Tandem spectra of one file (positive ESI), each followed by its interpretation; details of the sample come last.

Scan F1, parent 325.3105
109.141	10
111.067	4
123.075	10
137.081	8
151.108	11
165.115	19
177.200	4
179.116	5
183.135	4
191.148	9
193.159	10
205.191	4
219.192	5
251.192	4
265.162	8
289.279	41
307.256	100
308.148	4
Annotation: Ion formula C21H41O2+; adduct and structure open. A better scan would help confirm this. Some main peaks are unassigned, so the spectrum may be mixed. tR 22.1 min.

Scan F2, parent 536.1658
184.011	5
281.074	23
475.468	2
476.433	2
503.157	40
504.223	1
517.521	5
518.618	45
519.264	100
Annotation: Reads as siloxane background ion. A better scan would help confirm this. (p = 0.93). tR 22.2 min.

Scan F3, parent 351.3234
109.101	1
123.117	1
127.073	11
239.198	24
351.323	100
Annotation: Ion C19H39N6+, likely [M+H]+ of C19H38N6; structure open. (p = 0.80). tR 22.3 min.
Ranked candidates for C19H38N6 [M+H]+: CC(C)(C)CC(C)(C)Nc1nc(N)nc(NC(C)(C)CC(C)(C)C)n1 (in silico) (0.18); something else (0.82)
Peak assignments: 239.198: C11H23N6+; 351.323: C19H39N6+ (precursor)

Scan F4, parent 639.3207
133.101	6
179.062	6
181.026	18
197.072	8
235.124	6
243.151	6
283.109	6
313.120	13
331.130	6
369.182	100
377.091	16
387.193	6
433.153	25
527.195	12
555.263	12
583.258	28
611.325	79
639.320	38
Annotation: Losses from the precursor: CO to 611.325, C4H8 to 583.258. Fragments with one fitting formula: 133.101 C10H13+. tR 22.4 min.

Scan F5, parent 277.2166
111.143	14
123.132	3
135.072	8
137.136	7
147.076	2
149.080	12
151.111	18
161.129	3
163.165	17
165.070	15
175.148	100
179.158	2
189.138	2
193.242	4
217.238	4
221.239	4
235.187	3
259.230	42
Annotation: Tentative composition C18H29O2+. (p = 0.61). tR 22.6 min.
Peak assignments: 151.111: C10H15O+; 175.148: C13H19+

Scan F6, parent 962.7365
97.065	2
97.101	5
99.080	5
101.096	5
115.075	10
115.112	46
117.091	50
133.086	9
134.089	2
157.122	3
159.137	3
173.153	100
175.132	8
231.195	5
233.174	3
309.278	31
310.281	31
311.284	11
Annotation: Tentative composition C49H104NO16+. (p = 0.50). tR 22.8 min.
Ranked candidates for C49H100O16 [M+NH4]+: CCCCOCC(C)OCC(C)OCC(C)OCC(C)OCC(C)OCC(C)OCC(C)OCC(C)OCC(C)OCC(C)OCC(C)OCC(C)OCC(C)OCC(C)OCC(C)O (in silico) (0.13); something else (0.87)
Peak assignments: 97.101: C7H13+; 99.080: C6H11O+; 101.096: C6H13O+; 115.075: C6H11O2+; 115.112: C7H15O+; 117.091: C6H13O2+; 133.086: C6H13O3+; 173.153: C10H21O2+; 175.132: C9H19O3+; 231.195: C13H27O3+; 309.278: C20H37O2+

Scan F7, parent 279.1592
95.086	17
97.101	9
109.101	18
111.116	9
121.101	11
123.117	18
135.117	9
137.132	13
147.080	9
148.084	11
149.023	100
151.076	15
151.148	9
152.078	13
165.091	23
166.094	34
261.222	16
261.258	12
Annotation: Ion C16H23O4+, likely [M+H]+ of C16H22O4; structure open. Class: Benzene and substituted derivatives. (p = 0.94). tR 22.9 min.
Ranked candidates for C16H22O4 [M+H]+: Dibutyl phthalate, CCCCOC(=O)c1ccccc1C(=O)OCCCC (0.20); Diisobutyl phthalate, CC(C)COC(=O)c1ccccc1C(=O)OCC(C)C (0.11); MEHP, CCCCC(CC)COC(=O)c1ccccc1C(=O)O (0.06); Octyl hydrogen phthalate, CCCCCCCCOC(=O)c1ccccc1C(=O)O (0.04); something else (0.59)
Peak assignments: 95.086: C7H11+; 97.101: C7H13+; 109.101: C8H13+; 111.116: C8H15+; 121.101: C9H13+; 123.117: C9H15+; 135.117: C10H15+; 137.132: C10H17+; 147.080: C10H11O+; 149.023: C8H5O3+; 151.076: C9H11O2+; 151.148: C11H19+; 165.091: C10H13O2+

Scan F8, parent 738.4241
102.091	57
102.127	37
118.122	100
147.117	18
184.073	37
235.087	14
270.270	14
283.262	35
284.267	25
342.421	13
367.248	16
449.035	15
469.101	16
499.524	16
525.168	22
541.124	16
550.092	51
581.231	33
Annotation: Fragments with one fitting formula: 147.117 C11H15+, 118.122 C6H16NO+, 102.127 C6H16N+. tR 23.3 min.

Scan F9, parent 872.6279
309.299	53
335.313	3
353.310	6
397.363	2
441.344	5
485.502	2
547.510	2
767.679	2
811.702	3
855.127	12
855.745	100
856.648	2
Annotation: Ion formula C44H90NO15+; adduct and structure open. A better scan would help confirm this. Some main peaks are unassigned, so the spectrum may be mixed. tR 23.4 min.

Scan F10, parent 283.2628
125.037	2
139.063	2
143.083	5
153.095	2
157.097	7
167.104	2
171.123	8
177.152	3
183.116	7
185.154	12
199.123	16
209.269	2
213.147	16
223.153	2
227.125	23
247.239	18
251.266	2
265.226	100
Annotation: Tentative composition C18H35O2+. Some main peaks are unassigned, so the spectrum may be mixed. tR 23.6 min.

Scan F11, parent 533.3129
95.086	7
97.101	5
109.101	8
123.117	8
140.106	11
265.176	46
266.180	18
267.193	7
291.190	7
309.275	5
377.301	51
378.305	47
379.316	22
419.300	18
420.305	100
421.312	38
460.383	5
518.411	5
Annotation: Fragments with one fitting formula: 123.117 C9H15+, 109.101 C8H13+, 97.101 C7H13+, 95.086 C7H11+. tR 23.6 min.

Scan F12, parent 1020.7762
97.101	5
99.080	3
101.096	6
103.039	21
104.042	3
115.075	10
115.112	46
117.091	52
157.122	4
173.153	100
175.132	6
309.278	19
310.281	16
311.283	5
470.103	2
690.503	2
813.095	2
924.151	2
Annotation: Tentative composition C52H110NO17+. (p = 0.64). tR 23.7 min.
Ranked candidates for C52H106O17 [M+NH4]+: CCCCOCC(C)OCC(C)OCC(C)OCC(C)OCC(C)OCC(C)OCC(C)OCC(C)OCC(C)OCC(C)OCC(C)OCC(C)OCC(C)OCC(C)OCC(C)OCC(C)O (0.48); something else (0.52)
Peak assignments: 97.101: C7H13+; 101.096: C6H13O+; 103.039: C4H7O3+; 115.075: C6H11O2+; 115.112: C7H15O+; 117.091: C6H13O2+; 157.122: C9H17O2+; 173.153: C10H21O2+; 175.132: C9H19O3+; 309.278: C20H37O2+

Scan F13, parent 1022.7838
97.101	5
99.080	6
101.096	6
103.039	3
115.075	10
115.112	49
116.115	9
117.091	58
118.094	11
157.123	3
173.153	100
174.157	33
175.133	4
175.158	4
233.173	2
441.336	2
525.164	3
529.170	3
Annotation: Fragments with one fitting formula: 101.096 C6H13O+, 97.101 C7H13+. tR 23.8 min.

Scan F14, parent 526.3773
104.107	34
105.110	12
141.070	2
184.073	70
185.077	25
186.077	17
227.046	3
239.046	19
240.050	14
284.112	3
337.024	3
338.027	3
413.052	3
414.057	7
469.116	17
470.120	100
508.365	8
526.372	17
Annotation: Tentative composition C26H55NO7P+. What was isolated is the M+2 isotope of that ion. tR 23.9 min.

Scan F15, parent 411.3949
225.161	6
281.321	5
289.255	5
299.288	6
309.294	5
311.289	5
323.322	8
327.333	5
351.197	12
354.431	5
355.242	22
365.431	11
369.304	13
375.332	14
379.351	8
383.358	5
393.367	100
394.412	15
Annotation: Tentative composition C25H51N2O2+. Another ion of the same compound would help confirm this. Some main peaks are unassigned, so the spectrum may be mixed. tR 23.9 min.

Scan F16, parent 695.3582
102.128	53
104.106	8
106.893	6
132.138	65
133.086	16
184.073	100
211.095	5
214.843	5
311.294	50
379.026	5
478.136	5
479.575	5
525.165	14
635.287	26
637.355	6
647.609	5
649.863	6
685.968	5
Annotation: Fragments with one fitting formula: 132.138 C7H18NO+, 104.106 C5H14NO+, 102.128 C6H16N+. tR 24.0 min.

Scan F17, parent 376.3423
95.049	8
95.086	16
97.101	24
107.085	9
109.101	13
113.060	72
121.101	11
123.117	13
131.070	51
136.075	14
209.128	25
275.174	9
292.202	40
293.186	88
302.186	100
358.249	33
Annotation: Tentative composition C21H46NO4+. A better scan would help confirm this. tR 24.1 min.

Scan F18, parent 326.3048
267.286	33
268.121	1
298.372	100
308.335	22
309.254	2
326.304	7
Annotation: Ion formula C20H40NO2+; adduct and structure open. Some main peaks are unassigned, so the spectrum may be mixed. tR 24.1 min.

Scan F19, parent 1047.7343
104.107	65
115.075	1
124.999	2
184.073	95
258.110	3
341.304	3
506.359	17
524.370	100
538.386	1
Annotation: Ion formula C52H109N2O14P2+; adduct and structure open. Class: Glycerophospholipids. (p = 0.99). tR 24.2 min.
Peak assignments: 104.107: C5H14NO+; 184.073: C5H15NO4P+; 506.359: C26H53NO6P+

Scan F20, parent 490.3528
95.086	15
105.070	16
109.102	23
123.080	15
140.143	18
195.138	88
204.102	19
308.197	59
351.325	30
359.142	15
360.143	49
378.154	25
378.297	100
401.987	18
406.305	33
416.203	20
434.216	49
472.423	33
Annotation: Tentative composition C29H48NO5+. tR 24.2 min.

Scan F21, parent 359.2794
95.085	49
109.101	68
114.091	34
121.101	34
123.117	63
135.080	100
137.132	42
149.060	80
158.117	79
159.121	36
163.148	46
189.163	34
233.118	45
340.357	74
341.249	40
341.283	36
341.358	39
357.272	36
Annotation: Fragments with one fitting formula: 137.132 C10H17+, 123.117 C9H15+, 121.101 C9H13+, 109.101 C8H13+, 95.085 C7H11+. tR 24.3 min.

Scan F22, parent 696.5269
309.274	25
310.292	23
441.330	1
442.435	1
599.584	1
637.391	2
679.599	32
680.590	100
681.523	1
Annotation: Ion formula C36H74NO11+; adduct and structure open. A better scan would help confirm this. Some main peaks are unassigned, so the spectrum may be mixed. tR 24.6 min.

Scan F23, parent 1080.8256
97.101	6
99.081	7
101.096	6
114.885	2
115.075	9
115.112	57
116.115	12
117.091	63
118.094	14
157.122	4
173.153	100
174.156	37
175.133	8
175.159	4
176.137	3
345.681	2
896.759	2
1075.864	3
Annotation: Fragments with one fitting formula: 99.081 C6H11O+, 97.101 C7H13+. tR 24.7 min.

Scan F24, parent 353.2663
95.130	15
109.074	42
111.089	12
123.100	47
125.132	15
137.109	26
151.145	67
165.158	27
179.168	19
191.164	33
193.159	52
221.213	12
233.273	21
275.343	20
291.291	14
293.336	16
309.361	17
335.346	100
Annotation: Tentative composition C19H38NaO4+. Another ion of the same compound would help confirm this. tR 24.8 min.

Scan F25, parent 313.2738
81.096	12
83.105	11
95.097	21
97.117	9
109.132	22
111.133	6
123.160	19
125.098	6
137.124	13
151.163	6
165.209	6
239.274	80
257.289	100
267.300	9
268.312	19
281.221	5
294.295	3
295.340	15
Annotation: Ion formula C19H37O3+; adduct and structure open. A better scan would help confirm this. tR 24.8 min.

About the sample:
Organism: Homo sapiens
Instrument: LTQ Orbitrap Velos
Sample metadata: time: 36 h; treatment: icMERS-CoV infection; material: primary lung fibroblasts; method: lipidomics LC-MS/MS, HSST3 column, positive mode
Dataset: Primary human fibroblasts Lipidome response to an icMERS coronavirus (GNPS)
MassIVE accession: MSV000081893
